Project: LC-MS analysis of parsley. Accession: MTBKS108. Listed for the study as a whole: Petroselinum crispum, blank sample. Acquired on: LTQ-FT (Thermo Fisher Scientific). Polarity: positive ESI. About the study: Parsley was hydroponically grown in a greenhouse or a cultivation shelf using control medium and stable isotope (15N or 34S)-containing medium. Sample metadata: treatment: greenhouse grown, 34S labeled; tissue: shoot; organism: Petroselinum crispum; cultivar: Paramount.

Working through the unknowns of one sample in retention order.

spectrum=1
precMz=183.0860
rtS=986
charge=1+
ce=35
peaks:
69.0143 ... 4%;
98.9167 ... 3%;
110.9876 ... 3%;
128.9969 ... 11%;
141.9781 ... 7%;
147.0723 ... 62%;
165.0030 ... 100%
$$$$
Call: Ion formula probably C6H15O6+. This scan alone may not settle the call. Much of the strong signal is not assigned to this ion.

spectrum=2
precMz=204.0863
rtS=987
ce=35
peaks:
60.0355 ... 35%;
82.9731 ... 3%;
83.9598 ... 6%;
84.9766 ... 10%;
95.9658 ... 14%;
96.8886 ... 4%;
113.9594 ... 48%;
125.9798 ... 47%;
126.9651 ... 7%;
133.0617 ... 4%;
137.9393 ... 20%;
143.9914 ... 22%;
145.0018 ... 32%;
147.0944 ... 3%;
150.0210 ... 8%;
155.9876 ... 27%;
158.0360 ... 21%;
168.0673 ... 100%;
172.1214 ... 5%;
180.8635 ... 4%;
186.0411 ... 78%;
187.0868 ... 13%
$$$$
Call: Ion formula C8H14NO5+; adduct and structure open. This scan alone may not settle the call. Much of the strong signal is not assigned to this ion.

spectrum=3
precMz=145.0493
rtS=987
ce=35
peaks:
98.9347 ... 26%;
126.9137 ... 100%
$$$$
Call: Ion formula probably C6H9O4+. Much of the strong signal is not assigned to this ion.

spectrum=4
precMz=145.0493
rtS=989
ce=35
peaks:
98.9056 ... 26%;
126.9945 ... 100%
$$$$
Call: Ion formula probably C6H9O4+. Much of the strong signal is not assigned to this ion.

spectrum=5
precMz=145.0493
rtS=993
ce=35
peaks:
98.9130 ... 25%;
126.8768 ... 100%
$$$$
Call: Ion formula probably C6H9O4+. Much of the strong signal is not assigned to this ion.

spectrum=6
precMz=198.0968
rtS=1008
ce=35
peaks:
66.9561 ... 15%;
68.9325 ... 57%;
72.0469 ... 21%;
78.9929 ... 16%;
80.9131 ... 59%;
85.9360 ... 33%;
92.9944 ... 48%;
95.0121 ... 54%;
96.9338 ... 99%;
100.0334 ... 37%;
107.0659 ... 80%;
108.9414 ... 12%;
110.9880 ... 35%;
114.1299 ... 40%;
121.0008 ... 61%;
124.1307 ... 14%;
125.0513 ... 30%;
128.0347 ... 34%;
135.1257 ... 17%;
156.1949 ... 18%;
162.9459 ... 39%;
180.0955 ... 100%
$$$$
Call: No formula scored well. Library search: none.

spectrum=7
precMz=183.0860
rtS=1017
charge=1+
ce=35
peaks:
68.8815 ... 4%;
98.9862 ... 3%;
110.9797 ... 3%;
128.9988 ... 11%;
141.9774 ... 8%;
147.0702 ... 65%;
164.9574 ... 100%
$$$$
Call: Ion formula probably C6H15O6+. This scan alone may not settle the call. Much of the strong signal is not assigned to this ion. The spectrum may be mixed.

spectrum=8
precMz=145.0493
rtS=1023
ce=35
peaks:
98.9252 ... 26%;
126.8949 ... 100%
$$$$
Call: Ion formula C6H9O4+; adduct and structure open. This scan alone may not settle the call. Much of the strong signal is not assigned to this ion. The spectrum may be mixed.

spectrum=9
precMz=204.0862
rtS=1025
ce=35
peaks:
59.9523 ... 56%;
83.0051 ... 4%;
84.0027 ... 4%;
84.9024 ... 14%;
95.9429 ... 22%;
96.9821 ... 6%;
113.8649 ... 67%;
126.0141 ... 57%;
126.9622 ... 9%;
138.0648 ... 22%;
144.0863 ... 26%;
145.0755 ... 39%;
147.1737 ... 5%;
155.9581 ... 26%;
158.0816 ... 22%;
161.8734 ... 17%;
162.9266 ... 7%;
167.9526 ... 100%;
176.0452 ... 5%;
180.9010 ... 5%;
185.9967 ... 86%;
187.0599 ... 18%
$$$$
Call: Mass differences fit NH3 to 187.0599, CH2O2 to 158.0816. No formula scored well. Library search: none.

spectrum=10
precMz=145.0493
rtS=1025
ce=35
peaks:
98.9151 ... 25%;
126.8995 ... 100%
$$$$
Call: Ion formula C6H9O4+; adduct and structure open. This scan alone may not settle the call. Much of the strong signal is not assigned to this ion.

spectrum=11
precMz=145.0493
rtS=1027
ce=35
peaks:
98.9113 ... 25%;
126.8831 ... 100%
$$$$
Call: Ion formula C6H9O4+; adduct and structure open. This scan alone may not settle the call. Much of the strong signal is not assigned to this ion.

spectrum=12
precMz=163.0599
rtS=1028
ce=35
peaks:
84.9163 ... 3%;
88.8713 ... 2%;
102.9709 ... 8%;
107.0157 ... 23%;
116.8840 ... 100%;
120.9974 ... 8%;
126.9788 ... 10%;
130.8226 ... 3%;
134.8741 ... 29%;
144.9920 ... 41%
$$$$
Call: Ion formula probably C6H11O5+. Another ion of the same compound would help confirm this. Much of the strong signal is not assigned to this ion.

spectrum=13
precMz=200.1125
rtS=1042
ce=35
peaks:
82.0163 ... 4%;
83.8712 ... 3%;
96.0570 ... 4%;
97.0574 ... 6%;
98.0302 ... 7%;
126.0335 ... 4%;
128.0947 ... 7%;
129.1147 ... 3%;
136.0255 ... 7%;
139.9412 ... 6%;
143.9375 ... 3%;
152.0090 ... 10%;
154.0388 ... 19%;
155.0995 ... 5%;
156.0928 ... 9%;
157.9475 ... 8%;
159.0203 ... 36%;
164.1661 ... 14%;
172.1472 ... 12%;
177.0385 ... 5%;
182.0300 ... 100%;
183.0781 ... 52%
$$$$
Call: Ion formula probably C6H18NO6+. Another ion of the same compound would help confirm this. Much of the strong signal is not assigned to this ion.

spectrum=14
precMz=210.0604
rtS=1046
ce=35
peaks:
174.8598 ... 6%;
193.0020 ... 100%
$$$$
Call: Ion formula C6H12NO7+; adduct and structure open. This scan alone may not settle the call. Much of the strong signal is not assigned to this ion.

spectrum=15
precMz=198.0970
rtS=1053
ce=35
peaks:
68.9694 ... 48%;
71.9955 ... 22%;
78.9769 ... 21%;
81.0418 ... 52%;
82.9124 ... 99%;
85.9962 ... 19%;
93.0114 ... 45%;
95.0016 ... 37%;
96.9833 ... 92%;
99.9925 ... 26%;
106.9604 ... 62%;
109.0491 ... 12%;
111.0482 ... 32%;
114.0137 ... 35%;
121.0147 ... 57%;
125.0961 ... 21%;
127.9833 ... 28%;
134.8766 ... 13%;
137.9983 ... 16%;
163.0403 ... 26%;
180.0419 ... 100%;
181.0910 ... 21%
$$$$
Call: No formula scored well. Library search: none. The spectrum may be mixed.

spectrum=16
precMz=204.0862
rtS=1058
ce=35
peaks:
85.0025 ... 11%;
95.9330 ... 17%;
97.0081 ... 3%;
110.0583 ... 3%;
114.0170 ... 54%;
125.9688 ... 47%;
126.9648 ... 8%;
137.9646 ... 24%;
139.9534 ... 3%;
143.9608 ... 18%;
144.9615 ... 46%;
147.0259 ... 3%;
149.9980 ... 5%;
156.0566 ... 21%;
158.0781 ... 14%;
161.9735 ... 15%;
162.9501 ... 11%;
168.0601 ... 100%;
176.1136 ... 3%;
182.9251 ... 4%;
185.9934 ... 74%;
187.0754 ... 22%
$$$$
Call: Ion formula C8H14NO5+; adduct and structure open. This scan alone may not settle the call. Much of the strong signal is not assigned to this ion.

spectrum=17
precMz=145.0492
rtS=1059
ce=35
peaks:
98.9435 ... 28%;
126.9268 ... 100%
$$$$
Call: Ion formula probably C6H9O4+. Much of the strong signal is not assigned to this ion.

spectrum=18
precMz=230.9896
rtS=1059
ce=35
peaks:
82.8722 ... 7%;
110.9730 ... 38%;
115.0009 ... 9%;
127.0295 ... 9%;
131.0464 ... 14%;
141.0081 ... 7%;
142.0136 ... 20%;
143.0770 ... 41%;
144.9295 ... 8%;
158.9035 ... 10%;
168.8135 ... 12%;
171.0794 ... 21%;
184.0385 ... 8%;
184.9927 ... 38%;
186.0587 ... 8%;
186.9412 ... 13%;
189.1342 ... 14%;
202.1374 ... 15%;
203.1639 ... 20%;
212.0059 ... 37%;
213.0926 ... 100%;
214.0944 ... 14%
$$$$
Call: No formula scored well. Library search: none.

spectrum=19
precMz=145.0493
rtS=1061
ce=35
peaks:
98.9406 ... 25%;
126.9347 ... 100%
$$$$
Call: Ion formula probably C6H9O4+. Much of the strong signal is not assigned to this ion.

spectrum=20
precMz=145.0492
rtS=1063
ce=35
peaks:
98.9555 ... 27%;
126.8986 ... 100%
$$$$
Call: Ion formula C6H9O4+; adduct and structure open. This scan alone may not settle the call. Much of the strong signal is not assigned to this ion.

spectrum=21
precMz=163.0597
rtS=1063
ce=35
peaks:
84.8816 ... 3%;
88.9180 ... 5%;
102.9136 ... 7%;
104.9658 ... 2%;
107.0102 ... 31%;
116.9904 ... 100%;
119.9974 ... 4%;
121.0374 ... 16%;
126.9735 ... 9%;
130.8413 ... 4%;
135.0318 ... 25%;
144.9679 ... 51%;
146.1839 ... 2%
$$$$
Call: Ion formula probably C6H11O5+. Another ion of the same compound would help confirm this. Much of the strong signal is not assigned to this ion. The spectrum may be mixed.

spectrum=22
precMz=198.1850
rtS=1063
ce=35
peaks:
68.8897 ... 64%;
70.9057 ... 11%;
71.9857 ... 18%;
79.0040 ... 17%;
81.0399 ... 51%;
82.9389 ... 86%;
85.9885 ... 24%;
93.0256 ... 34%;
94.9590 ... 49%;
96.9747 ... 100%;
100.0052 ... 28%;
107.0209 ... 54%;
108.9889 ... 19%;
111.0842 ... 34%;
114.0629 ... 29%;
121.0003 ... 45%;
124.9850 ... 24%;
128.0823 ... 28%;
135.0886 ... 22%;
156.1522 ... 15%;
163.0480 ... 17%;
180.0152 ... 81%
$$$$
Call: Ion formula probably C12H24NO+. Much of the strong signal is not assigned to this ion. The spectrum may be mixed.
